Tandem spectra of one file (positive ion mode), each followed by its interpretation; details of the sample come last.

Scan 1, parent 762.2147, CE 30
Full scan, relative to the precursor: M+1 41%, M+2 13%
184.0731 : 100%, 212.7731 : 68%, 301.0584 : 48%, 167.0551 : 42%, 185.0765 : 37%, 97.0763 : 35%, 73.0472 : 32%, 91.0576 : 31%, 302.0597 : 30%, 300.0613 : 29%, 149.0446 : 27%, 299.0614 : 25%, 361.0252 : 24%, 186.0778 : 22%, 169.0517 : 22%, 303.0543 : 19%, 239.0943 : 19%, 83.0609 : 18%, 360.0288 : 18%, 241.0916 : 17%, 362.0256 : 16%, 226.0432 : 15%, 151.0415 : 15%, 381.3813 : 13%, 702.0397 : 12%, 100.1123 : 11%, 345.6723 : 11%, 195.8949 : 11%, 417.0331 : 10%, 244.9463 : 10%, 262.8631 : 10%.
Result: Fragments with one fitting formula: 149.0446 C5H9O5+, 100.1123 C6H14N+, 97.0763 C5H9N2+, 83.0609 C4H7N2+. Elutes at 13.3 min.

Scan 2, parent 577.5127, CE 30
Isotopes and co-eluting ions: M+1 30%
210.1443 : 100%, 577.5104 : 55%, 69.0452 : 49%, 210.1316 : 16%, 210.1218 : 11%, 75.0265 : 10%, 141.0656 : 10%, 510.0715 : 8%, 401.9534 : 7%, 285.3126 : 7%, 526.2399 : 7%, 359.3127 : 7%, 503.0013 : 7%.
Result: Fragments with one fitting formula: 141.0656 C6H9N2O2+, 69.0452 C3H5N2+. Elutes at 13.3 min.

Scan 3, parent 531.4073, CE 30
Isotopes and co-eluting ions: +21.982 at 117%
105.0006 : 100% (C3H5O2S+), 85.1015 : 22% (C6H13+), 71.0861 : 22% (C5H11+), 57.0706 : 17% (C4H9+), 73.0291 : 17% (C3H5O2+), 69.0453 : 14%, 69.0704 : 13% (C5H9+), 178.1735 : 12%, 105.8549 : 11%, 313.2082 : 11%, 97.1014 : 11% (C7H13+), 341.8578 : 11%, 217.2645 : 11%, 245.0762 : 11%, 60.0256 : 10%, 156.8356 : 10%, 64.0808 : 9%, 61.8899 : 9%.
Result: Likely formula C30H58O5S ([M+H]+, ion C30H59O5S+). Elutes at 13.3 min.
Possible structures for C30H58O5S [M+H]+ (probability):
0.46 Didodecyl 3,3'-sulphinylbispropionate, CCCCCCCCCCCCOC(=O)CC[S+]([O-])CCC(=O)OCCCCCCCCCCCC
0.54 not listed

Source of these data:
Instrument: Thermo Q Exactive HF-X Orbitrap
Run details: run type: pooled QC; method: reversed phase C30, polarity switching; sec fraction: QC Pool; material: Blood (plasma); chromatography: Reversed phase; Thermo Accucore C30 (150 x 2.1 mm, 2.6 µm)
Project: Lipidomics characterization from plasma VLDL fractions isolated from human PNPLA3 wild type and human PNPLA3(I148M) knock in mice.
